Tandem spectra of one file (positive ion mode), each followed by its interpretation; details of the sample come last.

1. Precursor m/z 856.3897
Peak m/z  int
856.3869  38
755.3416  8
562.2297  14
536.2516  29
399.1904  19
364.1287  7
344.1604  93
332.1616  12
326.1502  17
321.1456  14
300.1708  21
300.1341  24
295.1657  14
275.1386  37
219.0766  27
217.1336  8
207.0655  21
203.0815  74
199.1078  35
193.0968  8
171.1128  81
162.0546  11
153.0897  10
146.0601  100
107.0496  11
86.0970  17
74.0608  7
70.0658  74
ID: Low-mass fragments fit 107.0496 C7H7O+, 86.0970 C5H12N+, 74.0608 C3H8NO+, 70.0658 C4H8N+. Commonly read as 86.0970 (leucine or isoleucine immonium), 70.0658 (proline immonium), though other structures fit. Formula: undetermined. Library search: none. Retention time: 5.0 min.

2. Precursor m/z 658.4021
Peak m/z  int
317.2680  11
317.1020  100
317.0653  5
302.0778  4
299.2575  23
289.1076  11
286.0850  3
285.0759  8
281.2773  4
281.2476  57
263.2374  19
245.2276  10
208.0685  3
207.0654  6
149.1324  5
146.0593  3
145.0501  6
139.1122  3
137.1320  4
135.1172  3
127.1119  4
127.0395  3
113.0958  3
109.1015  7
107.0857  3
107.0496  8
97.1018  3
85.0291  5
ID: Likely formula C30H56O14 ([M+NH4]+, ion C30H60NO14+). This scan alone may not settle the call. Retention time: 5.0 min.
Peaks: 85.0291 C4H5O2+ | 107.0496 C7H7O+ | 109.1015 C8H13+ | 145.0501 C6H9O4+ | 149.1324 C11H17+ | 207.0654 C11H11O4+ | 245.2276 C18H29+ | 263.2374 C18H31O+ | 281.2476 C18H33O2+ | 285.0759 C16H13O5+ | 289.1076 C16H17O5+ | 299.2575 C18H35O3+ | 317.0653 C16H13O7+ | 317.1020 C17H17O6+ | 317.2680 C18H37O4+

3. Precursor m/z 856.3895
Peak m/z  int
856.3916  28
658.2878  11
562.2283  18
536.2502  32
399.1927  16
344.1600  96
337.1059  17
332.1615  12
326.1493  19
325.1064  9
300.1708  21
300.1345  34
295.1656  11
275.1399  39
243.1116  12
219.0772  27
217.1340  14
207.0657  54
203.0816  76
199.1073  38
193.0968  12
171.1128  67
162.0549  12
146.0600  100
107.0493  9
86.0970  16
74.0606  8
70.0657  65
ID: Low-mass fragments fit 107.0493 C7H7O+, 86.0970 C5H12N+, 74.0606 C3H8NO+, 70.0657 C4H8N+. Commonly read as 86.0970 (leucine or isoleucine immonium), 70.0657 (proline immonium), though other structures fit. Formula: undetermined. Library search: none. Retention time: 5.0 min.

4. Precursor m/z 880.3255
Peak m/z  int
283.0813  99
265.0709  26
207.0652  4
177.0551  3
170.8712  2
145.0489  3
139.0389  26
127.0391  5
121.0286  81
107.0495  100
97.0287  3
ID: Low-mass fragments fit 127.0391 C6H7O3+, 107.0495 C7H7O+. Formula: undetermined. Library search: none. Retention time: 5.1 min.

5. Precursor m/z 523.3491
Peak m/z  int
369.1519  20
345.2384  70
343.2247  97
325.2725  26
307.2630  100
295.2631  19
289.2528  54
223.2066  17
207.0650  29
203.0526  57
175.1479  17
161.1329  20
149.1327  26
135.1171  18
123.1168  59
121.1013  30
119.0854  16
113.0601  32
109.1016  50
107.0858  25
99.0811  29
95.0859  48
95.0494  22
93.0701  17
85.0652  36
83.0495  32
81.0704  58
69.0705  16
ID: Low-mass fragments fit 161.1329 C12H17+, 149.1327 C11H17+, 135.1171 C10H15+, 123.1168 C9H15+, 121.1013 C9H13+, 119.0854 C9H11+, 113.0601 C6H9O2+, 109.1016 C8H13+, 107.0858 C8H11+, 99.0811 C6H11O+, 95.0859 C7H11+, 95.0494 C6H7O+, 93.0701 C7H9+, 85.0652 C5H9O+, 83.0495 C5H7O+, 81.0704 C6H9+, 69.0705 C5H9+. Formula candidates: C27H47N4O6+ 0.22. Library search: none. Retention time: 5.1 min.

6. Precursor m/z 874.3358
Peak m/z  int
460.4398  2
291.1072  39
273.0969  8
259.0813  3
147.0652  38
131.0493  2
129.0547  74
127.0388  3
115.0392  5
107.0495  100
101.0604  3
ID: Low-mass fragments fit 129.0547 C6H9O3+, 115.0392 C5H7O3+, 107.0495 C7H7O+. Formula: undetermined. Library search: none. Retention time: 5.1 min.

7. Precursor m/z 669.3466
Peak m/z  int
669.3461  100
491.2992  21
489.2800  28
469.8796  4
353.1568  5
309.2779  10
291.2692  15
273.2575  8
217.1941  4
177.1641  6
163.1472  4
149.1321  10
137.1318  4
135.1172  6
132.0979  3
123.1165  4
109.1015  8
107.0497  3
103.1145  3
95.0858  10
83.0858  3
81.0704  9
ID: Tentative composition C32H54NaO13+. This scan alone may not settle the call. Retention time: 5.1 min.
Peaks: 81.0704 C6H9+ | 83.0858 C6H11+ | 95.0858 C7H11+ | 107.0497 C7H7O+ | 109.1015 C8H13+ | 123.1165 C9H15+ | 135.1172 C10H15+ | 137.1318 C10H17+ | 149.1321 C11H17+ | 177.1641 C13H21+ | 273.2575 C20H33+ | 291.2692 C20H35O+ | 353.1568 C16H26NaO7+ | 669.3461 C32H54NaO13+ precursor

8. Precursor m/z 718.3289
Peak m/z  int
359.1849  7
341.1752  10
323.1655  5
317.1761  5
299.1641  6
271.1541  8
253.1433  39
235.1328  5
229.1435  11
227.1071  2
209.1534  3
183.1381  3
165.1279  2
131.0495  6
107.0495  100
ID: Likely formula C33H48O16 ([M+NH4]+, ion C33H52NO16+). This scan alone may not settle the call. Retention time: 5.2 min.
Peaks: 107.0495 C7H7O+ | 131.0495 C9H7O+ | 229.1435 C12H21O4+ | 235.1328 C14H19O3+ | 253.1433 C14H21O4+ | 271.1541 C14H23O5+ | 299.1641 C19H23O3+ | 317.1761 C19H25O4+ | 323.1655 C21H23O3+ | 341.1752 C21H25O4+ | 359.1849 C21H27O5+

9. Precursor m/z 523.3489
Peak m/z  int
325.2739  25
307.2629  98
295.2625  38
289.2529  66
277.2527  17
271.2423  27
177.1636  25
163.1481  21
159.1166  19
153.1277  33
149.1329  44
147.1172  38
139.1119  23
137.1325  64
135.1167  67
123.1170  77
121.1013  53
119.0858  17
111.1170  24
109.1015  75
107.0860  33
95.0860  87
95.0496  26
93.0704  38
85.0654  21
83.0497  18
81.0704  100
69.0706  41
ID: Low-mass fragments fit 163.1481 C12H19+, 159.1166 C12H15+, 153.1277 C10H17O+, 149.1329 C11H17+, 147.1172 C11H15+, 139.1119 C9H15O+, 137.1325 C10H17+, 135.1167 C10H15+, 123.1170 C9H15+, 121.1013 C9H13+, 119.0858 C9H11+, 111.1170 C8H15+, 109.1015 C8H13+, 107.0860 C8H11+, 95.0860 C7H11+, 95.0496 C6H7O+, 93.0704 C7H9+, 85.0654 C5H9O+, 83.0497 C5H7O+, 81.0704 C6H9+, 69.0706 C5H9+. Formula candidates: C27H47N4O6+ 0.19. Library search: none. Retention time: 5.2 min.

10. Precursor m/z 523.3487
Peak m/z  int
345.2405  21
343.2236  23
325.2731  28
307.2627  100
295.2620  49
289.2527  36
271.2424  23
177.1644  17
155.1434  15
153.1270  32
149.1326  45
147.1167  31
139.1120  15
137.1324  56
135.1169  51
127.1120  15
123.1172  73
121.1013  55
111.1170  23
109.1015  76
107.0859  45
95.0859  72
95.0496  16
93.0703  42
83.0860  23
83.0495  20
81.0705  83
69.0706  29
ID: Low-mass fragments fit 155.1434 C10H19O+, 149.1326 C11H17+, 147.1167 C11H15+, 139.1120 C9H15O+, 137.1324 C10H17+, 135.1169 C10H15+, 127.1120 C8H15O+, 123.1172 C9H15+, 121.1013 C9H13+, 111.1170 C8H15+, 109.1015 C8H13+, 107.0859 C8H11+, 95.0859 C7H11+, 95.0496 C6H7O+, 93.0703 C7H9+, 83.0860 C6H11+, 83.0495 C5H7O+, 81.0705 C6H9+, 69.0706 C5H9+. Formula candidates: C27H47N4O6+ 0.18. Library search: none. Retention time: 5.2 min.

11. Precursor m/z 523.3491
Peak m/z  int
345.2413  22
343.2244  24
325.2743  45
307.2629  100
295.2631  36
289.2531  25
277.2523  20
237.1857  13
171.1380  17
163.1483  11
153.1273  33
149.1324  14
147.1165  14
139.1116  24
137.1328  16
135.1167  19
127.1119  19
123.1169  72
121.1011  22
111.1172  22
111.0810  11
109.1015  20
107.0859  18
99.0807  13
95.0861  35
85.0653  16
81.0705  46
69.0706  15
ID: Low-mass fragments fit 163.1483 C12H19+, 149.1324 C11H17+, 147.1165 C11H15+, 137.1328 C10H17+, 135.1167 C10H15+, 127.1119 C8H15O+, 123.1169 C9H15+, 121.1011 C9H13+, 111.1172 C8H15+, 111.0810 C7H11O+, 109.1015 C8H13+, 107.0859 C8H11+, 99.0807 C6H11O+, 95.0861 C7H11+, 85.0653 C5H9O+, 81.0705 C6H9+, 69.0706 C5H9+. Formula candidates: C27H47N4O6+ 0.18. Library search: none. Retention time: 5.2 min.

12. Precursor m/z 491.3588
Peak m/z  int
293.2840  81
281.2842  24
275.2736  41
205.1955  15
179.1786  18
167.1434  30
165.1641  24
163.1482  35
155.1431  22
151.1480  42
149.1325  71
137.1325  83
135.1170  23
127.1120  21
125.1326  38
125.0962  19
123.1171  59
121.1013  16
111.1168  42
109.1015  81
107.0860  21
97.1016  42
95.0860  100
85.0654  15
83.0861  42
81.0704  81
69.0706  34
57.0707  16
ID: Formula candidates: C26H51O8+ 0.65; C27H47N4O4+ 0.10. The first would be C26H50O8 as [M+H]+. Under C26H51O8+: main product ions: 293.2840 C20H37O+, 281.2842 C19H37O+, 205.1955 C15H25+, 167.1434 C11H19O+, 165.1641 C12H21+, 163.1482 C12H19+, 155.1431 C10H19O+, 151.1480 C11H19+, 149.1325 C11H17+, 137.1325 C10H17+, 135.1170 C10H15+, 127.1120 C8H15O+, 125.1326 C9H17+, 125.0962 C8H13O+, 123.1171 C9H15+, 121.1013 C9H13+, 111.1168 C8H15+, 109.1015 C8H13+, 107.0860 C8H11+, 97.1016 C7H13+, 95.0860 C7H11+, 85.0654 C5H9O+, 83.0861 C6H11+, 81.0704 C6H9+, 69.0706 C5H9+, 57.0707 C4H9+. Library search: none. Retention time: 5.2 min.

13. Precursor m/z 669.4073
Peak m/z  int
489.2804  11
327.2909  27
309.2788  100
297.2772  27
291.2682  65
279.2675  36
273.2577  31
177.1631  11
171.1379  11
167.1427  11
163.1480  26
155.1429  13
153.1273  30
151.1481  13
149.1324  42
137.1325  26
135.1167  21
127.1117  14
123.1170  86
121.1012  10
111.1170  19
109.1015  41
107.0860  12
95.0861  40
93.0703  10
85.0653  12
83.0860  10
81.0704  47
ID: Likely formula C32H60O14 ([M+H]+, ion C32H61O14+). Retention time: 5.3 min.
Peaks: 81.0704 C6H9+ | 83.0860 C6H11+ | 85.0653 C5H9O+ | 93.0703 C7H9+ | 95.0861 C7H11+ | 107.0860 C8H11+ | 109.1015 C8H13+ | 111.1170 C8H15+ | 121.1012 C9H13+ | 123.1170 C9H15+ | 127.1117 C8H15O+ | 135.1167 C10H15+ | 137.1325 C10H17+ | 149.1324 C11H17+ | 151.1481 C11H19+ | 153.1273 C10H17O+ | 155.1429 C10H19O+ | 163.1480 C12H19+ | 167.1427 C11H19O+ | 171.1379 C10H19O2+ | 177.1631 C13H21+ | 273.2577 C20H33+ | 279.2675 C19H35O+ | 291.2682 C20H35O+ | 309.2788 C20H37O2+ | 327.2909 C20H39O3+

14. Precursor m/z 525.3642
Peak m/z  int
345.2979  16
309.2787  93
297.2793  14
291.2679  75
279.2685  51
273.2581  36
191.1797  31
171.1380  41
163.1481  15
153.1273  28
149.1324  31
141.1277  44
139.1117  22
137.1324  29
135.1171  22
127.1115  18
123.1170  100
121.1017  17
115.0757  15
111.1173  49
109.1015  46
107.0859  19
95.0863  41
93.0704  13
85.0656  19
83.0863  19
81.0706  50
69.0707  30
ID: Low-mass fragments fit 163.1481 C12H19+, 149.1324 C11H17+, 141.1277 C9H17O+, 137.1324 C10H17+, 135.1171 C10H15+, 123.1170 C9H15+, 121.1017 C9H13+, 115.0757 C6H11O2+, 111.1173 C8H15+, 109.1015 C8H13+, 107.0859 C8H11+, 95.0863 C7H11+, 93.0704 C7H9+, 85.0656 C5H9O+, 83.0863 C6H11+, 81.0706 C6H9+, 69.0707 C5H9+. Formula candidates: C27H49N4O6+ 0.19. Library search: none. Retention time: 5.3 min.

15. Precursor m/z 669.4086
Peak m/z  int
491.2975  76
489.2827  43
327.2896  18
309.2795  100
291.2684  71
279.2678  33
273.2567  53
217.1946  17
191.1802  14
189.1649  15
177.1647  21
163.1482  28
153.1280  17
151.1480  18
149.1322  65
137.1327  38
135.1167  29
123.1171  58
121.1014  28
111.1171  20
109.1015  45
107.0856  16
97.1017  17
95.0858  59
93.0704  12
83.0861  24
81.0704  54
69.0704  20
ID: Likely formula C32H60O14 ([M+H]+, ion C32H61O14+). Retention time: 5.3 min.
Peaks: 69.0704 C5H9+ | 81.0704 C6H9+ | 83.0861 C6H11+ | 93.0704 C7H9+ | 95.0858 C7H11+ | 97.1017 C7H13+ | 107.0856 C8H11+ | 109.1015 C8H13+ | 111.1171 C8H15+ | 121.1014 C9H13+ | 123.1171 C9H15+ | 135.1167 C10H15+ | 137.1327 C10H17+ | 149.1322 C11H17+ | 151.1480 C11H19+ | 153.1280 C10H17O+ | 163.1482 C12H19+ | 177.1647 C13H21+ | 189.1649 C14H21+ | 191.1802 C14H23+ | 217.1946 C16H25+ | 273.2567 C20H33+ | 279.2678 C19H35O+ | 291.2684 C20H35O+ | 309.2795 C20H37O2+ | 327.2896 C20H39O3+

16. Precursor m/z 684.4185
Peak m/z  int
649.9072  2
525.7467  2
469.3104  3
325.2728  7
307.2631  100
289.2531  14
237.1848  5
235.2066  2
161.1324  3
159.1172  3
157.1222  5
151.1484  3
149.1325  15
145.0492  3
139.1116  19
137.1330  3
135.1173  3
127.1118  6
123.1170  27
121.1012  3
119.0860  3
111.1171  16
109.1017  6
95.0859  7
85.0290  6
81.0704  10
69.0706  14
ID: Tentative composition C32H62NO14+. Retention time: 5.3 min.
Peaks: 69.0706 C5H9+ | 81.0704 C6H9+ | 85.0290 C4H5O2+ | 95.0859 C7H11+ | 109.1017 C8H13+ | 111.1171 C8H15+ | 123.1170 C9H15+ | 127.1118 C8H15O+ | 139.1116 C9H15O+ | 149.1325 C11H17+ | 157.1222 C9H17O2+ | 237.1848 C15H25O2+ | 289.2531 C20H33O+ | 307.2631 C20H35O2+ | 325.2728 C20H37O3+

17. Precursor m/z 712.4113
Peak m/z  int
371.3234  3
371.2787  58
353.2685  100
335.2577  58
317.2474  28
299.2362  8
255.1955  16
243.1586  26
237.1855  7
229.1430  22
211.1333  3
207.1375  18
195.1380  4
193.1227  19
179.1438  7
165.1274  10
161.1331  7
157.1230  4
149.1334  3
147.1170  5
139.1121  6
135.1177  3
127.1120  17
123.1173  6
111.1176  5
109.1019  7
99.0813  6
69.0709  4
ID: Likely formula C33H58O15 ([M+NH4]+, ion C33H62NO15+). Retention time: 5.3 min.
Peaks: 99.0813 C6H11O+ | 109.1019 C8H13+ | 111.1176 C8H15+ | 123.1173 C9H15+ | 127.1120 C8H15O+ | 139.1121 C9H15O+ | 147.1170 C11H15+ | 157.1230 C9H17O2+ | 161.1331 C12H17+ | 165.1274 C11H17O+ | 179.1438 C12H19O+ | 193.1227 C12H17O2+ | 207.1375 C13H19O2+ | 229.1430 C12H21O4+ | 237.1855 C15H25O2+ | 243.1586 C13H23O4+ | 255.1955 C15H27O3+ | 299.2362 C21H31O+ | 317.2474 C21H33O2+ | 335.2577 C21H35O3+ | 353.2685 C21H37O4+ | 371.2787 C21H39O5+

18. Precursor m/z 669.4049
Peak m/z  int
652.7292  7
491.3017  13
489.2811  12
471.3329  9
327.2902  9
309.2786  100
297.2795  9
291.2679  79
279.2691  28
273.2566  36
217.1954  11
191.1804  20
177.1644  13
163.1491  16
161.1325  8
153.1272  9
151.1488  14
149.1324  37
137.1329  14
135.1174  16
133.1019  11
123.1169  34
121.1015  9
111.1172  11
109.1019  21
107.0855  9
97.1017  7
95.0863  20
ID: Likely formula C32H60O14 ([M+H]+, ion C32H61O14+). Retention time: 5.4 min.
Peaks: 95.0863 C7H11+ | 97.1017 C7H13+ | 107.0855 C8H11+ | 109.1019 C8H13+ | 111.1172 C8H15+ | 121.1015 C9H13+ | 123.1169 C9H15+ | 133.1019 C10H13+ | 135.1174 C10H15+ | 137.1329 C10H17+ | 149.1324 C11H17+ | 151.1488 C11H19+ | 153.1272 C10H17O+ | 161.1325 C12H17+ | 163.1491 C12H19+ | 177.1644 C13H21+ | 191.1804 C14H23+ | 217.1954 C16H25+ | 273.2566 C20H33+ | 279.2691 C19H35O+ | 291.2679 C20H35O+ | 297.2795 C19H37O2+ | 309.2786 C20H37O2+ | 327.2902 C20H39O3+ | 471.3329 C26H47O7+

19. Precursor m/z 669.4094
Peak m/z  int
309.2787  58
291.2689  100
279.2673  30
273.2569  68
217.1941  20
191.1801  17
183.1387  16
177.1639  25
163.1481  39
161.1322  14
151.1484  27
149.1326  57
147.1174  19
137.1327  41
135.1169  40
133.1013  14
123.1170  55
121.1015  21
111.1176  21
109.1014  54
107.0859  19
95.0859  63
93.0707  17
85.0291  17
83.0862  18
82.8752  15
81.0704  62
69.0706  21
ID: Likely formula C32H60O14 ([M+H]+, ion C32H61O14+). Likely class: Fatty Acyls. Retention time: 5.4 min.
Peaks: 69.0706 C5H9+ | 81.0704 C6H9+ | 83.0862 C6H11+ | 85.0291 C4H5O2+ | 93.0707 C7H9+ | 95.0859 C7H11+ | 107.0859 C8H11+ | 109.1014 C8H13+ | 111.1176 C8H15+ | 121.1015 C9H13+ | 123.1170 C9H15+ | 133.1013 C10H13+ | 135.1169 C10H15+ | 137.1327 C10H17+ | 147.1174 C11H15+ | 149.1326 C11H17+ | 151.1484 C11H19+ | 161.1322 C12H17+ | 163.1481 C12H19+ | 177.1639 C13H21+ | 183.1387 C11H19O2+ | 191.1801 C14H23+ | 273.2569 C20H33+ | 279.2673 C19H35O+ | 291.2689 C20H35O+ | 309.2787 C20H37O2+

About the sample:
Species: Vanilla planifolia
Acquired on: Orbitrap Fusion
Material: leaf
Setting: botanical garden, adult live plants
Title: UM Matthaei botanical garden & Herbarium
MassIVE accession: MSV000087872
